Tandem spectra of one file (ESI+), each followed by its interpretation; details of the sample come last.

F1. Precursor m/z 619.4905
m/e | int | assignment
110.0947 | 0.07 | 
153.1167 | 0.08 | 
240.2772 | 0.07 | 
264.2654 | 0.17 | 
280.1535 | 0.07 | 
317.2033 | 0.08 | 
318.2131 | 0.07 | 
319.2238 | 0.11 | 
321.1310 | 0.07 | 
321.2401 | 1.00 | C20H33O3+
322.2425 | 0.11 | 
326.3168 | 0.07 | 
340.1852 | 0.07 | 
341.2382 | 0.08 | 
348.2395 | 0.07 | 
351.2658 | 0.08 | 
366.3001 | 0.08 | 
494.5381 | 0.08 | 
Assignment: Best ion formula, uncertain: C38H67O6+. A better scan would help confirm this. tR 7.8 min.

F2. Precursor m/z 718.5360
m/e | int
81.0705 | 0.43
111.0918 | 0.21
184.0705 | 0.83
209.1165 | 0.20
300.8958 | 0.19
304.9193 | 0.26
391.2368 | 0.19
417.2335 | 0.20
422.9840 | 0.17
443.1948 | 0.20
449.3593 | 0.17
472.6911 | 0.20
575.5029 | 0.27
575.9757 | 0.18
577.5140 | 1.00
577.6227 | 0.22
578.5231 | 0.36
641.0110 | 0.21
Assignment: Best ion formula, uncertain: C39H77NO8P+. tR 7.1 min.

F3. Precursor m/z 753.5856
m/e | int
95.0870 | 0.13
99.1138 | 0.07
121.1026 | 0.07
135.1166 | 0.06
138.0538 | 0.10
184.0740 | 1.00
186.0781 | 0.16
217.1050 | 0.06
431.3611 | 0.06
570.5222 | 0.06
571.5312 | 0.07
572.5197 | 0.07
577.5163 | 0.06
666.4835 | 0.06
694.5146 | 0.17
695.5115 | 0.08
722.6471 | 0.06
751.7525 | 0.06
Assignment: Neutral losses: C3H9N to 694.5146. By mass alone: 135.1166 C10H15+. tR 9.4 min.

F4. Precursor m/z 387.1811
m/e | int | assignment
107.0488 | 0.37 | C7H7O+
128.1206 | 0.12 | 
133.0634 | 0.13 | 
135.0799 | 1.00 | C9H11O+
145.0625 | 0.17 | 
147.0805 | 0.09 | C10H11O+
161.0860 | 0.15 | 
173.0988 | 0.27 | 
174.0983 | 0.11 | 
200.9255 | 0.11 | 
209.1165 | 0.17 | C12H17O3+
209.1539 | 0.11 | C13H21O2+
219.0967 | 0.17 | 
251.0346 | 0.10 | 
263.0002 | 0.10 | 
267.1817 | 0.12 | 
312.1644 | 0.11 | 
385.1469 | 0.09 | 
Assignment: C22H27O6+; most likely C22H26O6 as [M+H]+. No structure assigned. Class: Benzene and substituted derivatives. tR 5.1 min.
Candidates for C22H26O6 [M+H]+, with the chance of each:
  45% CC(C)(c1ccc(OCC(O)COC=O)cc1)c1ccc(OCC2CO2)cc1
  5% CCOc1ccc(Cc2ccc3c(c2)C2(OC3)OC(C)C(O)C(O)C2O)cc1
  3% CC(=O)OCC(O)COc1ccc(C(C)(C)c2ccc(OC3CO3)cc2)cc1
  47% something else

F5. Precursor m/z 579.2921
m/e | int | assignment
118.0875 | 0.06 | 
195.1158 | 0.05 | C15H15+
199.1346 | 0.05 | 
245.0739 | 0.09 | 
262.8907 | 0.05 | 
275.3434 | 0.05 | 
277.2054 | 0.05 | 
285.2403 | 0.12 | C17H33O3+
292.7216 | 0.05 | 
299.2465 | 0.06 | 
301.1424 | 1.00 | 
302.1448 | 0.16 | 
303.1561 | 0.07 | C16H24NaO4+
307.2217 | 0.11 | 
308.2262 | 0.05 | 
335.2200 | 0.08 | 
392.3189 | 0.05 | 
505.3427 | 0.06 | 
Assignment: Best ion formula, uncertain: C32H44NaO8+. tR 7.4 min.

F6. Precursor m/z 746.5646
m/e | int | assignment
98.9673 | 0.05 | 
109.1003 | 0.09 | C8H13+
135.1187 | 0.04 | 
138.0598 | 0.04 | 
184.0730 | 1.00 | 
185.0753 | 0.16 | 
204.0818 | 0.04 | C15H10N+
261.0756 | 0.06 | C14H13O5+
307.2211 | 0.04 | 
310.3158 | 0.05 | 
419.2823 | 0.04 | 
439.2360 | 0.04 | 
603.5420 | 0.11 | 
604.5324 | 0.09 | C38H70NO4+
605.5482 | 0.18 | C39H73O4+
605.6325 | 0.05 | 
606.5489 | 0.20 | 
608.6364 | 0.04 | 
Assignment: Best ion formula, uncertain: C41H81NO8P+. Class: Glycerophospholipids. tR 8.0 min.

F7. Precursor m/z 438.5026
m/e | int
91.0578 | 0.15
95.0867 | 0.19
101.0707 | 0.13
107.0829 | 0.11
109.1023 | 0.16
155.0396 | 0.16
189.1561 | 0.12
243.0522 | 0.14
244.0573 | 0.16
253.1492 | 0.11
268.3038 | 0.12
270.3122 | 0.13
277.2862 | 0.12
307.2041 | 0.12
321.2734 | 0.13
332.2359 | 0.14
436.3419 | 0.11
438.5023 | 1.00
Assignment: Best ion formula, uncertain: C30H64N+. Much of the strong signal is not assigned to this ion. tR 8.8 min.

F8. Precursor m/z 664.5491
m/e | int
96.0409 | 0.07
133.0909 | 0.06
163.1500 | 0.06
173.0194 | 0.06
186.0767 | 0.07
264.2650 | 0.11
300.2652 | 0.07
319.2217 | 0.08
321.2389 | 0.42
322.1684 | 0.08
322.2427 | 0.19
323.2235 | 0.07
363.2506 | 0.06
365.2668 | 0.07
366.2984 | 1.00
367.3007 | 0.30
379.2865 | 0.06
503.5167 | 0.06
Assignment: Best ion formula, uncertain: C40H74NO6+. A better scan would help confirm this. Much of the strong signal is not assigned to this ion. tR 7.8 min.

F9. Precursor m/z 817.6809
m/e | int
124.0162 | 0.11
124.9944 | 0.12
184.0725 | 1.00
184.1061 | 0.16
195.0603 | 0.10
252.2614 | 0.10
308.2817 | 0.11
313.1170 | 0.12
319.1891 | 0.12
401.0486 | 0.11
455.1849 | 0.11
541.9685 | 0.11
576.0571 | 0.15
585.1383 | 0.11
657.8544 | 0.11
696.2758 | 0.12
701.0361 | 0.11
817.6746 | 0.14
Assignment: Best ion formula, uncertain: C46H94N2O7P+. A better scan would help confirm this. tR 6.3 min.

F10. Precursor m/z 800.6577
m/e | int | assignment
125.0039 | 0.05 | 
184.0728 | 1.00 | 
185.0803 | 0.09 | C9H13O4+
204.0886 | 0.09 | 
248.1020 | 0.06 | 
252.2689 | 0.06 | C17H34N+
264.2620 | 0.11 | 
265.2670 | 0.08 | 
345.1680 | 0.06 | 
366.1324 | 0.05 | 
455.1897 | 0.05 | 
602.5836 | 0.16 | C40H76NO2+
603.5900 | 0.09 | 
620.5851 | 0.10 | 
661.6136 | 0.10 | C43H81O4+
665.9303 | 0.05 | 
743.1507 | 0.07 | 
782.6278 | 0.08 | 
Assignment: Tentatively the lipid PC O-38:2 (C46H90NO7P, [M+H]+). A better scan would help confirm this. tR 7.2 min.

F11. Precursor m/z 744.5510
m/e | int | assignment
83.0856 | 0.10 | C6H11+
89.0602 | 0.12 | 
105.0662 | 0.10 | 
133.0838 | 0.11 | 
175.1436 | 0.12 | 
184.0718 | 1.00 | 
184.1751 | 0.10 | 
185.0827 | 0.10 | 
186.0766 | 0.10 | 
265.2690 | 0.10 | 
269.1442 | 0.10 | 
349.2380 | 0.09 | C21H33O4+
434.6821 | 0.10 | 
575.4934 | 0.10 | 
603.5373 | 0.40 | C39H71O4+
604.5347 | 0.11 | 
605.5442 | 0.43 | 
606.5531 | 0.24 | 
Assignment: Best ion formula, uncertain: C41H79NO8P+. Class: Glycerophospholipids. tR 7.6 min.

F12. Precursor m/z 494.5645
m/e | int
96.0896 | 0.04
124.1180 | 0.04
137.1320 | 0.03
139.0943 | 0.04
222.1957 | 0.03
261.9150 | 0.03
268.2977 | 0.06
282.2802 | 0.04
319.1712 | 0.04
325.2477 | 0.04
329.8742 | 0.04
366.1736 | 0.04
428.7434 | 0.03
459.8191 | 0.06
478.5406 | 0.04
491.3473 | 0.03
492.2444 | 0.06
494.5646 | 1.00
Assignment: Best ion formula, uncertain: C34H72N+. A better scan would help confirm this. tR 9.3 min.

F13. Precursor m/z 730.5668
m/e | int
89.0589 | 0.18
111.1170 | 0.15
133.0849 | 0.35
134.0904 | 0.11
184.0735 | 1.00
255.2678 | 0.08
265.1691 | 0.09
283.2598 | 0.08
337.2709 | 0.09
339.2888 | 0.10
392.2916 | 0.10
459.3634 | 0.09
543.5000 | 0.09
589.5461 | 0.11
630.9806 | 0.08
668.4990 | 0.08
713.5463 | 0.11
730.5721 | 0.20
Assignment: Neutral losses: C2H8NO4P to 589.5461. By mass alone: 111.1170 C8H15+, 89.0589 C4H9O2+. Often a marker: 89.0589 (polyethylene glycol unit); isomers are possible. tR 8.8 min.

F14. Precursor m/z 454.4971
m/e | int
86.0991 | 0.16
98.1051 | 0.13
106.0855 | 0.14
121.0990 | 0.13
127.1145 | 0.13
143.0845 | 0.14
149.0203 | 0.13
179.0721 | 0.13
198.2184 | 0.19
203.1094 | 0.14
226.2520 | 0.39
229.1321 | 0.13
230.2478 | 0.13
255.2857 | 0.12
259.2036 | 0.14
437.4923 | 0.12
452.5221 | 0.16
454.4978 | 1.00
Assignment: Best ion formula, uncertain: C30H64NO+. A better scan would help confirm this. Much of the strong signal is not assigned to this ion. tR 9.4 min.

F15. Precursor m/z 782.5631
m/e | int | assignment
64.9923 | 0.15 | 
132.1020 | 0.18 | C6H14NO2+
164.9372 | 0.16 | 
166.0009 | 0.16 | 
184.0728 | 1.00 | 
185.0754 | 0.19 | 
216.1570 | 0.14 | 
264.2653 | 0.15 | 
377.9597 | 0.14 | 
443.8730 | 0.14 | 
470.1317 | 0.14 | 
489.5598 | 0.17 | 
493.2391 | 0.16 | 
507.0778 | 0.16 | 
509.1031 | 0.14 | 
518.2847 | 0.17 | 
642.5972 | 0.13 | C39H81NO3P+
780.5211 | 0.15 | 
Assignment: Best ion formula, uncertain: C42H82NNaO8P+. A better scan would help confirm this. tR 7.1 min.

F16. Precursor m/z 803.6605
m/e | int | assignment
91.0541 | 0.04 | C7H7+
150.0292 | 0.04 | 
156.0388 | 0.06 | 
175.1466 | 0.04 | 
184.0730 | 1.00 | 
185.0738 | 0.10 | 
253.2823 | 0.05 | 
265.2672 | 0.04 | 
273.0527 | 0.04 | 
295.1552 | 0.05 | 
355.3723 | 0.04 | 
391.2805 | 0.05 | 
504.8429 | 0.05 | 
535.8362 | 0.06 | 
587.8635 | 0.04 | 
602.5934 | 0.04 | 
620.5912 | 0.04 | 
803.6722 | 0.13 | C45H92N2O7P+ (precursor)
Assignment: Tentatively the lipid SM 40:1;O3 (C45H91N2O7P, [M+H]+). A better scan would help confirm this. tR 6.8 min.

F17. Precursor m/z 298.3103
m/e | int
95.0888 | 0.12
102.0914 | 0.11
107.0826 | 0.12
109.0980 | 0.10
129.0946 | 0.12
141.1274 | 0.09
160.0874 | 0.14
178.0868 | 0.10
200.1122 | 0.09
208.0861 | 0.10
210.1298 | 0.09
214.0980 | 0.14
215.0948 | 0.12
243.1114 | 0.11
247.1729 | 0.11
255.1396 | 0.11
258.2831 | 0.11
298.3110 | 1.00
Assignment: Best ion formula, uncertain: C19H40NO+. Much of the strong signal is not assigned to this ion. tR 9.4 min.

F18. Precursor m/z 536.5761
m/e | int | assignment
95.0577 | 0.07 | 
95.0862 | 0.16 | C7H11+
158.1316 | 0.08 | 
163.1476 | 0.09 | C12H19+
184.0795 | 0.08 | 
197.0421 | 0.07 | 
252.2697 | 0.25 | C17H34N+
264.2678 | 1.00 | 
265.2722 | 0.19 | 
270.3057 | 0.08 | 
282.2784 | 0.18 | C18H36NO+
284.2951 | 0.14 | C18H38NO+
285.2908 | 0.07 | 
286.2990 | 0.07 | 
337.1674 | 0.09 | 
431.1343 | 0.09 | 
505.6559 | 0.07 | 
536.5746 | 0.93 | C36H74NO+ (precursor)
Assignment: Best ion formula, uncertain: C36H74NO+. tR 9.0 min.

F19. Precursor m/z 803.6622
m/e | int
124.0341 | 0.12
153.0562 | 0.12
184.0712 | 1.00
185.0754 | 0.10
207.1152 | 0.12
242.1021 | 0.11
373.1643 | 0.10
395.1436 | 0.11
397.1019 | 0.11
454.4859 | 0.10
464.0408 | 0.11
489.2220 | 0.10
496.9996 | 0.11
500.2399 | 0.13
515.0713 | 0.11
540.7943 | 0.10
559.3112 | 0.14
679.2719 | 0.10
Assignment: Best ion formula, uncertain: C45H92N2O7P+. tR 5.9 min.

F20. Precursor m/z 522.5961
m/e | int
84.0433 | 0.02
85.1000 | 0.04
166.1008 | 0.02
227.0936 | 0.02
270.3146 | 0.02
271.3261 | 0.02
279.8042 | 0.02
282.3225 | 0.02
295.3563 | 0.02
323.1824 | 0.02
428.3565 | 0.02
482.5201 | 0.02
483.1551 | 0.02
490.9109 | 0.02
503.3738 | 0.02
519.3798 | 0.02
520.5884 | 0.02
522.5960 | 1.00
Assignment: Best ion formula, uncertain: C36H76N+. tR 9.1 min.

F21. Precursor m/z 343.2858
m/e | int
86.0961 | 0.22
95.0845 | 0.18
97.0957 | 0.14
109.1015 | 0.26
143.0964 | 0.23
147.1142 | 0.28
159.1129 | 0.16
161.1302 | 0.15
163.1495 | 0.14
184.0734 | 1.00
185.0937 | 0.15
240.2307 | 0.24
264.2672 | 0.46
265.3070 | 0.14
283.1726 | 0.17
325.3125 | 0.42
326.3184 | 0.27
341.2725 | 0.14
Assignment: By mass alone: 109.1015 C8H13+, 86.0961 C5H12N+. tR 9.3 min.

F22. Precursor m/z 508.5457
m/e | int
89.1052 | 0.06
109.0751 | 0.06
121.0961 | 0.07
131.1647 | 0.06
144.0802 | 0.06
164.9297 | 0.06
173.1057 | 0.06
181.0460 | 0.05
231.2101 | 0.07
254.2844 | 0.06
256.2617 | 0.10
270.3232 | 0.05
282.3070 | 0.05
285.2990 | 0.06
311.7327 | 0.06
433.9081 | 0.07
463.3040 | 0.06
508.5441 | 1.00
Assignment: Best ion formula, uncertain: C34H70NO+. tR 8.3 min.

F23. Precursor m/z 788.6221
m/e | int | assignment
146.9818 | 0.09 | 
163.1424 | 0.13 | 
184.0724 | 1.00 | 
185.0791 | 0.11 | 
203.1350 | 0.12 | 
341.3008 | 0.10 | 
420.8162 | 0.10 | 
423.1560 | 0.09 | 
433.1052 | 0.09 | 
450.1943 | 0.10 | 
451.0213 | 0.09 | 
460.9794 | 0.10 | 
470.7529 | 0.09 | 
557.1642 | 0.12 | 
605.5496 | 0.25 | C39H73O4+
611.1608 | 0.11 | 
650.5149 | 0.10 | C35H73NO7P+
786.6423 | 0.10 | 
Assignment: C44H87NO8P+; most likely C44H86NO8P as [M+H]+. No structure assigned. A better scan would help confirm this. tR 6.4 min.

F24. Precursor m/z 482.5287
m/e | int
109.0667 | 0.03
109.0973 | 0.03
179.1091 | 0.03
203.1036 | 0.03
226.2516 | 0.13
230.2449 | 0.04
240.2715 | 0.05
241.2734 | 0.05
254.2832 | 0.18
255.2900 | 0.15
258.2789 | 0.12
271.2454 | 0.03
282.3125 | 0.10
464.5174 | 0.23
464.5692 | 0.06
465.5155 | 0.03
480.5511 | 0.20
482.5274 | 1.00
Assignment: The ion is C32H68NO+. A better scan would help confirm this. tR 9.5 min.

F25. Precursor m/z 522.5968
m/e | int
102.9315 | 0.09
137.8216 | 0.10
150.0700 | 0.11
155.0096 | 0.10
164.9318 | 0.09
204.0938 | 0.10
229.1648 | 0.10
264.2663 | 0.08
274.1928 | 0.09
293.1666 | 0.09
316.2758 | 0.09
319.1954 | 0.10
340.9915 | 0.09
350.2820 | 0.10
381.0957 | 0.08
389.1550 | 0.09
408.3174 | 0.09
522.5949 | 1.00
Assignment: Best ion formula, uncertain: C36H76N+. tR 8.0 min.

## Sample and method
Species named by the depositors: Pseudomonas aeruginosa group
Mass spectrometer: maXis
Sample: health: cystic fibrosis; material: sputum culture in artificial CF medium; setting: pH 6
Title: WinCF pH Experiments
